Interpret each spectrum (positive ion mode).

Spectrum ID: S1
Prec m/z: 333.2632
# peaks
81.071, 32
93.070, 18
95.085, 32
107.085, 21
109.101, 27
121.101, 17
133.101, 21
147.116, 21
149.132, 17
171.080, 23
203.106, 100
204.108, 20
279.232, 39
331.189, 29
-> Likely formula C18H36O5 ([M+H]+, ion C18H37O5+). Estimated probability 0.86. Retention time: 5.0 min.
Assigned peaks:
  279.232: C18H31O2+ (3 H2O lost)
  149.132: C11H17+
  147.116: C11H15+
  133.101: C10H13+
  121.101: C9H13+
  109.101: C8H13+
  107.085: C8H11+
  95.085: C7H11+
  93.070: C7H9+
  81.071: C6H9+

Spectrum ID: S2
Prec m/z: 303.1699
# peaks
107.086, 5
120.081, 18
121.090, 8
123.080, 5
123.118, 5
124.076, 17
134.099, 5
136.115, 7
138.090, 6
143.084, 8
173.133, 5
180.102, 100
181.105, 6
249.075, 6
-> Best ion formula, uncertain: C17H23N2O3+. Estimated probability 0.53. Retention time: 5.5 min.
Assigned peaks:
  180.102: C10H14NO2+
  173.133: C13H17+
  124.076: C7H10NO+
  123.118: C9H15+
  123.080: C8H11O+
  120.081: C8H10N+
  107.086: C8H11+

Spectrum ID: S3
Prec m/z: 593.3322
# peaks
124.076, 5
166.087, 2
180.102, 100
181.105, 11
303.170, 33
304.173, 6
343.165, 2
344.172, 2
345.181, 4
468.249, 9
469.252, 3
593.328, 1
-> Tentatively Urobilinogen, CCC1=C(C)C(Cc2[nH]c(Cc3[nH]c(CC4NC(=O)C(C)=C4CC)c(C)c3CCC(=O)O)c(CCC(=O)O)c2C)NC1=O (C33H44N4O6, [M+H]+). Estimated probability 0.65. Retention time: 5.3 min.
Chance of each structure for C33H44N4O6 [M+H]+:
  Urobilinogen, CCC1=C(C)C(Cc2[nH]c(Cc3[nH]c(CC4NC(=O)C(C)=C4CC)c(C)c3CCC(=O)O)c(CCC(=O)O)c2C)NC1=O 0.65
  CCC1=C(C)C(Cc2[nH]c(Cc3[nH]c(CC4NC(=O)C(CC)=C4C)c(C)c3CCC(=O)O)c(CCC(=O)O)c2C)NC1=O 0.06
  none of these 0.29
Assigned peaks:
  468.249: C26H34N3O5+
  303.170: C17H23N2O3+
  180.102: C10H14NO2+
  124.076: C7H10NO+

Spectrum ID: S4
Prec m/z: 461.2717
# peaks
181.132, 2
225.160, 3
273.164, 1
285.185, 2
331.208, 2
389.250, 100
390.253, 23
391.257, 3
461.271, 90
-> Likely formula C21H42O9 ([M+Na]+, ion C21H42NaO9+). Estimated probability 0.78. Retention time: 4.7 min.
Chance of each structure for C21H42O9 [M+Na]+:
  CC(O)COC(C)COC(C)COC(C)COC(C)COC(C)COCCC(=O)O 0.24
  CC(O)COC(C)COC(C)COC(C)COC(C)COC(C)COC(C)C(=O)O (in silico) 0.11
  none of these 0.65
Assigned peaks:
  461.271: C21H42NaO9+ (precursor)
  389.250: C18H38NaO7+ (C3H4O2 lost)

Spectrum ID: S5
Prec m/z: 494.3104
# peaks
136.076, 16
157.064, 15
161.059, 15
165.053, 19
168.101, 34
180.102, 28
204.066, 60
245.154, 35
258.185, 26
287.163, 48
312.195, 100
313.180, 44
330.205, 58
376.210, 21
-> Likely formula C27H43NO7 ([M+H]+, ion C27H44NO7+). A better scan would help confirm this. Estimated probability 0.82. Retention time: 4.7 min.
Assigned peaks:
  330.205: C20H28NO3+
  287.163: C18H23O3+
  258.185: C17H24NO+
  245.154: C16H21O2+
  204.066: C11H10NO3+
  180.102: C10H14NO2+
  168.101: C9H14NO2+
  161.059: C10H9O2+
  157.064: C11H9O+
  136.076: C8H10NO+

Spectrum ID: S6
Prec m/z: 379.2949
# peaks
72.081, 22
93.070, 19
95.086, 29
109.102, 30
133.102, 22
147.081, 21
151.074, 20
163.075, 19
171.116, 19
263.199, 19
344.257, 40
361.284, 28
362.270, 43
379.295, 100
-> Best ion formula, uncertain: C22H39N2O3+. Estimated probability 0.69. Retention time: 4.9 min.
Assigned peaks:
  379.295: C22H39N2O3+ (precursor)
  362.270: C22H36NO3+ (NH3 lost)
  361.284: C22H37N2O2+ (H2O lost)
  344.257: C22H34NO2+ (H2O + NH3 lost)
  171.116: C13H15+
  163.075: C10H11O2+
  147.081: C10H11O+
  95.086: C7H11+
  93.070: C7H9+
  72.081: C4H10N+

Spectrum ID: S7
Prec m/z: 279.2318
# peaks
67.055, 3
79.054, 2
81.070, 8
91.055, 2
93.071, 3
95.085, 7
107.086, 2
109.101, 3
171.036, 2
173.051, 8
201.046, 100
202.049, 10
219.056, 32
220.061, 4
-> Composition C18H31O2+; not identified further. A better scan would help confirm this. Much of the strong signal is not assigned to this ion. Retention time: 5.2 min.

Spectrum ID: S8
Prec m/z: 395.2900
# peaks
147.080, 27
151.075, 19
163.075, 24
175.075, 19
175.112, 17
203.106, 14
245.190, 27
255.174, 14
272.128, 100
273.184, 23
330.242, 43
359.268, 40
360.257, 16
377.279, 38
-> Likely formula C22H38N2O4 ([M+H]+, ion C22H39N2O4+). A better scan would help confirm this. Estimated probability 0.74. Retention time: 4.8 min.
Assigned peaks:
  377.279: C22H37N2O3+ (H2O lost)
  359.268: C22H35N2O2+ (2 H2O lost)
  330.242: C21H32NO2+ (CH7NO2 lost)
  245.190: C17H25O+
  203.106: C13H15O2+
  175.112: C12H15O+
  175.075: C11H11O2+
  163.075: C10H11O2+
  151.075: C9H11O2+
  147.080: C10H11O+

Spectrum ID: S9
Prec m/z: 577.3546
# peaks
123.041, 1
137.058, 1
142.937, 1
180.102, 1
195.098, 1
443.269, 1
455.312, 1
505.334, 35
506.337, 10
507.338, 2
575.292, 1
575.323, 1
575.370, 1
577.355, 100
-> Likely formula C27H54O11 ([M+Na]+, ion C27H54NaO11+). Another ion of the same compound would help confirm this. Estimated probability 0.74. Retention time: 5.4 min.
Assigned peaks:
  577.355: C27H54NaO11+ (precursor)
  505.334: C24H50NaO9+ (C3H4O2 lost)

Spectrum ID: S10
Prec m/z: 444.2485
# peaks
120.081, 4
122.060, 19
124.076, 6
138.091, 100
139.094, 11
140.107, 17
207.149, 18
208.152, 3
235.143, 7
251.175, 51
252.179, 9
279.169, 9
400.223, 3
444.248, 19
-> By mass alone: 140.107 C8H14NO+, 124.076 C7H10NO+. Retention time: 5.1 min.

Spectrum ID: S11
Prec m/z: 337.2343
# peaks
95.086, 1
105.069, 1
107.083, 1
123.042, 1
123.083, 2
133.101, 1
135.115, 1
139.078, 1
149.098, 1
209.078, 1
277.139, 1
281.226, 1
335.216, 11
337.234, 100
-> Best ion formula, uncertain: C18H34NaO4+. Retention time: 5.7 min.

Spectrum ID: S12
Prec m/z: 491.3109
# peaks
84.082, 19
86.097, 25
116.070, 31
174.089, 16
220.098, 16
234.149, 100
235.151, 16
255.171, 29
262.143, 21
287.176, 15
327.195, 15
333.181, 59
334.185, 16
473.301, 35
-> Best ion formula, uncertain: C27H43N2O6+. Estimated probability 0.69. Retention time: 5.0 min.
Assigned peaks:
  473.301: C27H41N2O5+ (H2O lost)
  333.181: C18H25N2O4+
  327.195: C21H27O3+
  287.176: C17H23N2O2+
  262.143: C15H20NO3+
  255.171: C13H23N2O3+
  234.149: C14H20NO2+
  220.098: C12H14NO3+
  116.070: C5H10NO2+
  86.097: C5H12N+
  84.082: C5H10N+

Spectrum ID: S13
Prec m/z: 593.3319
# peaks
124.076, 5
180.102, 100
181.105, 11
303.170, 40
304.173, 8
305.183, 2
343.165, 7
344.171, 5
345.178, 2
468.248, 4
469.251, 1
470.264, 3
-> Tentatively Urobilinogen, CCC1=C(C)C(Cc2[nH]c(Cc3[nH]c(CC4NC(=O)C(C)=C4CC)c(C)c3CCC(=O)O)c(CCC(=O)O)c2C)NC1=O (C33H44N4O6, [M+H]+). Class: Tetrapyrroles and derivatives. Estimated probability 0.65. Retention time: 5.5 min.
Chance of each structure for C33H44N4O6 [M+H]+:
  Urobilinogen, CCC1=C(C)C(Cc2[nH]c(Cc3[nH]c(CC4NC(=O)C(C)=C4CC)c(C)c3CCC(=O)O)c(CCC(=O)O)c2C)NC1=O 0.65
  CCC1=C(C)C(Cc2[nH]c(Cc3[nH]c(CC4NC(=O)C(CC)=C4C)c(C)c3CCC(=O)O)c(CCC(=O)O)c2C)NC1=O 0.06
  none of these 0.29
Assigned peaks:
  468.248: C26H34N3O5+
  343.165: C19H23N2O4+
  303.170: C17H23N2O3+
  180.102: C10H14NO2+
  124.076: C7H10NO+

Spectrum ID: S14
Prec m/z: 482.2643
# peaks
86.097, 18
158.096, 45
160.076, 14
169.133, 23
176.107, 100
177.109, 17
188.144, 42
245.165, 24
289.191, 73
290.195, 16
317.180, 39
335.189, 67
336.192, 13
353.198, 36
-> By mass alone: 169.133 C9H17N2O+, 158.096 C11H12N+, 86.097 C5H12N+. Tentative formulas, best first: C27H36N3O5+ (87% of fragment height). Retention time: 5.2 min.

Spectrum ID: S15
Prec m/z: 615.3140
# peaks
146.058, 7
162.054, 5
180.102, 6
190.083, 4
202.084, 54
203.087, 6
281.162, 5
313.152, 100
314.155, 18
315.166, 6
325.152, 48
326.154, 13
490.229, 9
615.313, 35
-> Tentatively Urobilinogen, CCC1=C(C)C(Cc2[nH]c(Cc3[nH]c(CC4NC(=O)C(C)=C4CC)c(C)c3CCC(=O)O)c(CCC(=O)O)c2C)NC1=O (C33H44N4O6, [M+Na]+). Estimated probability 0.56. Retention time: 5.4 min.
Chance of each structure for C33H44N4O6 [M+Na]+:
  Urobilinogen, CCC1=C(C)C(Cc2[nH]c(Cc3[nH]c(CC4NC(=O)C(C)=C4CC)c(C)c3CCC(=O)O)c(CCC(=O)O)c2C)NC1=O 0.56
  CCC1=C(C)C(Cc2[nH]c(Cc3[nH]c(CC4NC(=O)C(CC)=C4C)c(C)c3CCC(=O)O)c(CCC(=O)O)c2C)NC1=O 0.16
  none of these 0.28
Assigned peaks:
  615.313: C33H44N4NaO6+ (precursor)
  325.152: C17H22N2NaO3+
  281.162: C16H22N2NaO+
  202.084: C10H13NNaO2+
  180.102: C10H14NO2+
  162.054: C9H8NO2+
  146.058: C7H9NNaO+

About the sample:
Sample origin: Mus musculus
Instrument: maXis
Preparation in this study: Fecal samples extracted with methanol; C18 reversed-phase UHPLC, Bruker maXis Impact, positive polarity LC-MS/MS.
Material: feces
Method: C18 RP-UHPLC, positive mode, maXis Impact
Extract: methanol
Data set: SEED Mouse Fecal
Tags: mouse, fecal, SEED
